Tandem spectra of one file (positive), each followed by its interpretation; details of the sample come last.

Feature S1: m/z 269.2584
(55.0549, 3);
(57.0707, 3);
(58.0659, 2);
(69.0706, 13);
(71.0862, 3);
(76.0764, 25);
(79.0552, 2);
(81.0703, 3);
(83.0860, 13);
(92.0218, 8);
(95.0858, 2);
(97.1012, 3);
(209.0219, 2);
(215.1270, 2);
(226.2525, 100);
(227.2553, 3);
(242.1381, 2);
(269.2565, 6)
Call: Tentative composition C16H33N2O+. Retention time: 5.8 min.

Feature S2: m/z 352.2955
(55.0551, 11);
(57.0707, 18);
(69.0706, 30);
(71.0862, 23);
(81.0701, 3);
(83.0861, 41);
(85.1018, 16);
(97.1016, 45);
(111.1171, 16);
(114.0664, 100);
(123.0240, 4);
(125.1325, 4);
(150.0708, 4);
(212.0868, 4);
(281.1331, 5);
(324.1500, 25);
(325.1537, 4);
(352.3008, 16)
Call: Tentative composition C20H38N3O2+. (p = 0.74). Retention time: 5.9 min.
Annotated peaks: 352.3008 = C20H38N3O2+ (precursor) | 125.1325 = C9H17+ | 114.0664 = C4H8N3O+ | 111.1171 = C8H15+ | 97.1016 = C7H13+ | 85.1018 = C6H13+ | 83.0861 = C6H11+ | 71.0862 = C5H11+ | 69.0706 = C5H9+ | 57.0707 = C4H9+ | 55.0551 = C4H7+

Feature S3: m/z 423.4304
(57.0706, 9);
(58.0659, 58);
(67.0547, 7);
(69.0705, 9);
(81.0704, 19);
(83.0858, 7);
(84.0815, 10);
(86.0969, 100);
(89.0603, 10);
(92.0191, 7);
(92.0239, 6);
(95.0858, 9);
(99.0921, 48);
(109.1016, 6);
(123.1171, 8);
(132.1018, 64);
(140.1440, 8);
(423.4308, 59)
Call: Ion C27H55N2O+, likely [M+H]+ of C27H54N2O; structure open. A better scan would help confirm this. (p = 0.87). Retention time: 6.5 min.
Ranked candidates for C27H54N2O [M+H]+: N-(2,2,6,6-tetramethylpiperidin-4-yl)octadecanamide, CCCCCCCCCCCCCCCCCC(=O)NC1CC(C)(C)NC(C)(C)C1 32% | other 68%
Annotated peaks: 423.4308 = C27H55N2O+ (precursor) | 140.1440 = C9H18N+ | 123.1171 = C9H15+ | 109.1016 = C8H13+ | 99.0921 = C5H11N2+ | 95.0858 = C7H11+ | 86.0969 = C5H12N+ | 84.0815 = C5H10N+ | 83.0858 = C6H11+ | 81.0704 = C6H9+ | 69.0705 = C5H9+ | 67.0547 = C5H7+ | 58.0659 = C3H8N+ | 57.0706 = C4H9+

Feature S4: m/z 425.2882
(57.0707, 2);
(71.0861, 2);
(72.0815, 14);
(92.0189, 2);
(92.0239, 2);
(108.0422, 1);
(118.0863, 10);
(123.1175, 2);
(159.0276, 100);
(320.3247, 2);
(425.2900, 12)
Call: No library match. No confident formula. Low-mass fragments fit 118.0863 C5H12NO2+, 72.0815 C4H10N+. Retention time: 7.2 min.

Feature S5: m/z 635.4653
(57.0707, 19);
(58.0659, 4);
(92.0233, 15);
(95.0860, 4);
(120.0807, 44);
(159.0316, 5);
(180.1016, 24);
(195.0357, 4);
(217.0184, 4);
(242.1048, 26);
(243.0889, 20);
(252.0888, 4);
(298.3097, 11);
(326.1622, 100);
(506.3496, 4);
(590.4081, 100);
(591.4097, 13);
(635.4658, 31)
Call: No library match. No confident formula. Precursor loses C2H7N to 590.4081. Low-mass fragments fit 120.0807 C8H10N+. Possible markers: 120.0807 (phenylalanine immonium). Retention time: 7.5 min.

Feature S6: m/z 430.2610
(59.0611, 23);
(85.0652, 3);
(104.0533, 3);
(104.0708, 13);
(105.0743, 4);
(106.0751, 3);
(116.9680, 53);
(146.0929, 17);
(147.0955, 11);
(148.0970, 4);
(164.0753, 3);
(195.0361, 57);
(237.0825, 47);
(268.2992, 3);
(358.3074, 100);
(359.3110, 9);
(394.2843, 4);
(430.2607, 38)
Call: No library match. No confident formula. Low-mass fragments fit 146.0929 C5H12N3O2+, 104.0708 C4H10NO2+, 59.0611 C2H7N2+. Retention time: 7.5 min.

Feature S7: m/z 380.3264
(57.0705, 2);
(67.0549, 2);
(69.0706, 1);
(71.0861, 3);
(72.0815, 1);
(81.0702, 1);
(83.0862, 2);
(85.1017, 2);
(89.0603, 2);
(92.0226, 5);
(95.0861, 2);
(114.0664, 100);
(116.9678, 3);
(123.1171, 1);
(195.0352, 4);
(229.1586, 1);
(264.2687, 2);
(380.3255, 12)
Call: Tentative composition C22H42N3O2+. (p = 0.55). Retention time: 7.6 min.
Annotated peaks: 380.3255 = C22H42N3O2+ (precursor) | 114.0664 = C4H8N3O+

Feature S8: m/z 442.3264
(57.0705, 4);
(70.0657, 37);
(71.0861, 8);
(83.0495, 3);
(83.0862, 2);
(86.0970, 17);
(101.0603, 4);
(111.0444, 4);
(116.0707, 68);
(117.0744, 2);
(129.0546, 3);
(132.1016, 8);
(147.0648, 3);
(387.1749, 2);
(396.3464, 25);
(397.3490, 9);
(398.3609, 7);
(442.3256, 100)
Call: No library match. No confident formula. Low-mass fragments fit 116.0707 C5H10NO2+, 111.0444 C6H7O2+, 101.0603 C5H9O2+, 86.0970 C5H12N+, 71.0861 C5H11+, 70.0657 C4H8N+, 57.0705 C4H9+. Possible markers: 86.0970 (leucine or isoleucine immonium), 70.0657 (proline immonium). Retention time: 7.7 min.

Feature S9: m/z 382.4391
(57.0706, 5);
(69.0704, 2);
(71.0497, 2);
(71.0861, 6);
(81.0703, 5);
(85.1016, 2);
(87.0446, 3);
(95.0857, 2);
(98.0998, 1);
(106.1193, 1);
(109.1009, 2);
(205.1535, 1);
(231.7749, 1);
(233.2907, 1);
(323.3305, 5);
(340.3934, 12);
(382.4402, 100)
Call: Tentative composition C26H56N+. Retention time: 8.5 min.

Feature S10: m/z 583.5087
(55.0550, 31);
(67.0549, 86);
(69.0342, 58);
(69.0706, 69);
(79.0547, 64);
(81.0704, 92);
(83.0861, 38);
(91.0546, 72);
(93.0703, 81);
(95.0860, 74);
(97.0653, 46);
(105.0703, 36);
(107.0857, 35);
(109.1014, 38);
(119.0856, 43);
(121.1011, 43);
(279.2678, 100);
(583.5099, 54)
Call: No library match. No confident formula. Low-mass fragments fit 121.1011 C9H13+, 119.0856 C9H11+, 109.1014 C8H13+, 107.0857 C8H11+, 105.0703 C8H9+, 97.0653 C6H9O+, 95.0860 C7H11+, 93.0703 C7H9+, 91.0546 C7H7+, 83.0861 C6H11+, 81.0704 C6H9+, 79.0547 C6H7+, 69.0706 C5H9+, 69.0342 C4H5O+, 67.0549 C5H7+. Possible markers: 91.0546 (benzyl or tropylium). Retention time: 13.2 min.

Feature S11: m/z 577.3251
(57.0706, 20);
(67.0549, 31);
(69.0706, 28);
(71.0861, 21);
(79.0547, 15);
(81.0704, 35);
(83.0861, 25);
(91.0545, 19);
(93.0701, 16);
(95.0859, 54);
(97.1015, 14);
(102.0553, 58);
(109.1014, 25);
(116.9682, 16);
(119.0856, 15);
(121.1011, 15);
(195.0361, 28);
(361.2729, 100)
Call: Tentative composition C27H50N2O9P+. This ion alone may not settle the call. (p = 0.75). Retention time: 13.2 min.
Annotated peaks: 121.1011 = C9H13+ | 119.0856 = C9H11+ | 109.1014 = C8H13+ | 102.0553 = C4H8NO2+ | 97.1015 = C7H13+ | 95.0859 = C7H11+ | 93.0701 = C7H9+ | 91.0545 = C7H7+ | 83.0861 = C6H11+ | 81.0704 = C6H9+ | 79.0547 = C6H7+ | 71.0861 = C5H11+ | 69.0706 = C5H9+ | 67.0549 = C5H7+ | 57.0706 = C4H9+

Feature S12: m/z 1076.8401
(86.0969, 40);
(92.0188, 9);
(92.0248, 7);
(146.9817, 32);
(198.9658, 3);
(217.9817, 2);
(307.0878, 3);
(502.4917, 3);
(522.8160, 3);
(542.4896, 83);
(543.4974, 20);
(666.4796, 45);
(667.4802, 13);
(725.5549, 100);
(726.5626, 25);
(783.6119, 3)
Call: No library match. No confident formula. Low-mass fragments fit 92.0248 C4H2N3+, 86.0969 C5H12N+. Possible markers: 86.0969 (leucine or isoleucine immonium). Retention time: 13.3 min.

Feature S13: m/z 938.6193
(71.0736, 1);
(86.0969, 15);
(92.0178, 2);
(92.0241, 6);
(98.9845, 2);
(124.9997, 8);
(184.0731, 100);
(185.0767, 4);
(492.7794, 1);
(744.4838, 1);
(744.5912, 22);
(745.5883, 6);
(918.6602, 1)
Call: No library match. No confident formula. Low-mass fragments fit 92.0241 C4H2N3+, 86.0969 C5H12N+. Retention time: 14.7 min.

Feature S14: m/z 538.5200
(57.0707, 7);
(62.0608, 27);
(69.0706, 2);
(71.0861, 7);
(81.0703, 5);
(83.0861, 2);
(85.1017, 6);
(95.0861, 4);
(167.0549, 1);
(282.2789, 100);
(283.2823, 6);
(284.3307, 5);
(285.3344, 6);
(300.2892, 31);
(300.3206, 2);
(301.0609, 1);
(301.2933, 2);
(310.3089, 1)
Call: Ion C34H68NO3+, likely [M+H]+ of C34H67NO3; structure open. Retention time: 15.5 min.

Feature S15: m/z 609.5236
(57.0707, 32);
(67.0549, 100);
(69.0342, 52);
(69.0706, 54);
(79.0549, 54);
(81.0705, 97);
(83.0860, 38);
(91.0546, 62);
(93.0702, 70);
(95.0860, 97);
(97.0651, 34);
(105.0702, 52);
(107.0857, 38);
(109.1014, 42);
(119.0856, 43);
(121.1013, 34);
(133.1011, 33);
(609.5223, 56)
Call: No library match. No confident formula. Low-mass fragments fit 133.1011 C10H13+, 121.1013 C9H13+, 119.0856 C9H11+, 109.1014 C8H13+, 107.0857 C8H11+, 105.0702 C8H9+, 97.0651 C6H9O+, 95.0860 C7H11+, 93.0702 C7H9+, 91.0546 C7H7+, 83.0860 C6H11+, 81.0705 C6H9+, 79.0549 C6H7+, 69.0706 C5H9+, 69.0342 C4H5O+, 67.0549 C5H7+. Possible markers: 91.0546 (benzyl or tropylium). Retention time: 16.5 min.

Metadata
Sample origin: Homo sapiens
Instrument: Q-Exactive MS
Study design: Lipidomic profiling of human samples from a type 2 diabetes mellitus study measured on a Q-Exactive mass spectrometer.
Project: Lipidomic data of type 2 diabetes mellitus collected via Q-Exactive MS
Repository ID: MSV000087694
